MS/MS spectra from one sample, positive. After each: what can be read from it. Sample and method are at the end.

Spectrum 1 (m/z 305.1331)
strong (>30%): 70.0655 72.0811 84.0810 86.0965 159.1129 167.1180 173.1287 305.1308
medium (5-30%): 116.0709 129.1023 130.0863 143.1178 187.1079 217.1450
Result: Neutral losses: C6H8O6 to 129.1023. Formula candidates: C12H21N2O7+, score 0.57. Top candidate: [M+H]+ of C12H20N2O7. Under C12H21N2O7+: fragment formulas: 217.1450 C11H21O4+, 187.1079 C8H15N2O3+, 173.1287 C8H17N2O2+, 167.1180 C9H15N2O+, 159.1129 C7H15N2O2+, 143.1178 C7H15N2O+, 130.0863 C6H12NO2+, 129.1023 C6H13N2O+, 116.0709 C5H10NO2+, 86.0965 C5H12N+, 84.0810 C5H10N+, 72.0811 C4H10N+, 70.0655 C4H8N+. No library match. Retention 22 s.

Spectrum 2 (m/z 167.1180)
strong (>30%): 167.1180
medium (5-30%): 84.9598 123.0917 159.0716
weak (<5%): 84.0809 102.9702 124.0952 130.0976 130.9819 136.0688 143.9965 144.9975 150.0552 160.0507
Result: Best ion formula, uncertain: C9H15N2O+. Retention 23 s.

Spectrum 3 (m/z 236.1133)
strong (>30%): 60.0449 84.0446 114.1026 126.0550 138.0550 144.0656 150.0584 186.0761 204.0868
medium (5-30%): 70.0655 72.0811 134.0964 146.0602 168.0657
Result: [M+H]+ of C9H17NO6; probably Methyl 2-acetamido-2-deoxy-glucopyranoside, COC1OC(CO)C(O)C(O)C1NC(C)=O or a near isomer. Class: Organooxygen compounds. Estimated probability 0.70. Retention 23 s.
Candidates for C9H17NO6 [M+H]+, with the chance of each: Methyl 2-acetamido-2-deoxy-glucopyranoside, COC1OC(CO)C(O)C(O)C1NC(C)=O (21%); COC1C(O)C(CO)OC(O)C1NC(C)=O (4%); other (75%)
Peak formulas, by exact mass: 60.0449: C2H6NO+; 70.0655: C4H8N+; 72.0811: C4H10N+; 84.0446: C4H6NO+; 126.0550: C6H8NO2+; 138.0550: C7H8NO2+ (C2H10O4 lost); 144.0656: C6H10NO3+ (C3H8O3 lost); 146.0602: C9H8NO+ (H10O5 lost); 168.0657: C8H10NO3+ (CH8O3 lost); 186.0761: C8H12NO4+ (CH6O2 lost); 204.0868: C8H14NO5+ (CH4O lost)

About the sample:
Organism: Rattus norvegicus
Instrument: Q Exactive
Study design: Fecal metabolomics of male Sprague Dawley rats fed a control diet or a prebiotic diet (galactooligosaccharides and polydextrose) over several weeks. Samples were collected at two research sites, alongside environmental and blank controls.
Run details: material: feces
Project: ONR RatStudy
Tags: Sleep Deprivation
Accession: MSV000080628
